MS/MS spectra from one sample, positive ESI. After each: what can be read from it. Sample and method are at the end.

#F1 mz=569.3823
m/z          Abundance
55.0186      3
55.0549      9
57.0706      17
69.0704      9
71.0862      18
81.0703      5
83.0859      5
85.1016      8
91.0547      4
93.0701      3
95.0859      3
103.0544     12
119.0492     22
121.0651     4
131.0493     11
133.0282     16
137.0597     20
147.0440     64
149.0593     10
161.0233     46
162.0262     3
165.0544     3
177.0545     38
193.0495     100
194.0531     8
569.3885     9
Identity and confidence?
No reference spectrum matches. No confident formula. Small ions: 103.0544 C8H7+, 85.1016 C6H13+, 71.0862 C5H11+, 69.0704 C5H9+, 57.0706 C4H9+, 55.0549 C4H7+. Retention 624 s.

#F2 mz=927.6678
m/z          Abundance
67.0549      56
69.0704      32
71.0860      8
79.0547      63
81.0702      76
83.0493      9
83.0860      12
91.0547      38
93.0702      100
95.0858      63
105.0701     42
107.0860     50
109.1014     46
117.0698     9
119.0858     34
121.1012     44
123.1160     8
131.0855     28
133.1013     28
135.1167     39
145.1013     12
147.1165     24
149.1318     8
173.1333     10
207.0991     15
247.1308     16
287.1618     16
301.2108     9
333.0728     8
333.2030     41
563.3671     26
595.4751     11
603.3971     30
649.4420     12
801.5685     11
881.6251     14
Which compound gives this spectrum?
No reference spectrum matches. No confident formula. Small ions: 173.1333 C13H17+, 147.1165 C11H15+, 145.1013 C11H13+, 135.1167 C10H15+, 133.1013 C10H13+, 131.0855 C10H11+, 119.0858 C9H11+, 117.0698 C9H9+, 109.1014 C8H13+, 107.0860 C8H11+, 105.0701 C8H9+, 95.0858 C7H11+, 93.0702 C7H9+, 91.0547 C7H7+, 83.0860 C6H11+, 83.0493 C5H7O+, 81.0702 C6H9+, 79.0547 C6H7+, 71.0860 C5H11+, 69.0704 C5H9+, 67.0549 C5H7+. Possible markers: 91.0547 (benzyl or tropylium). Retention 632 s.

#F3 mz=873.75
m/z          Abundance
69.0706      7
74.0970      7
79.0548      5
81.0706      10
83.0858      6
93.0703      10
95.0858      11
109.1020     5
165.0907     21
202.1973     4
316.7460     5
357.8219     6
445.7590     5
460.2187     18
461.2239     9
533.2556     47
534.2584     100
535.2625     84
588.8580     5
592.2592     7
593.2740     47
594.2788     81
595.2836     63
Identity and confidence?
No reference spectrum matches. No confident formula. Small ions: 95.0858 C7H11+, 93.0703 C7H9+, 83.0858 C6H11+, 81.0706 C6H9+, 79.0548 C6H7+, 74.0970 C4H12N+, 69.0706 C5H9+. Retention 637 s.

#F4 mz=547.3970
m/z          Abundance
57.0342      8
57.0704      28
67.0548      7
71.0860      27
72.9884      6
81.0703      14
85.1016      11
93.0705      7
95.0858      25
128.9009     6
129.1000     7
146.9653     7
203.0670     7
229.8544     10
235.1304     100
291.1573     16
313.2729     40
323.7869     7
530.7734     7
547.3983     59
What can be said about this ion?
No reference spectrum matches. No confident formula. Small ions: 95.0858 C7H11+, 93.0705 C7H9+, 85.1016 C6H13+, 81.0703 C6H9+, 71.0860 C5H11+, 67.0548 C5H7+, 57.0704 C4H9+, 57.0342 C3H5O+. Retention 653 s.

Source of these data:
Organism: Euphorbiaceae
Acquired on: Q-Exactive Plus
Preparation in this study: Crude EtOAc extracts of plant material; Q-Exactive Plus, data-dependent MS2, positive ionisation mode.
Material: plant crude extract
Setting: New Caledonia
Method: Q-Exactive Plus, ddMS2, positive mode
Extract: ethyl acetate
Project: New Caledonian Euphorbiaceae part1
Accession: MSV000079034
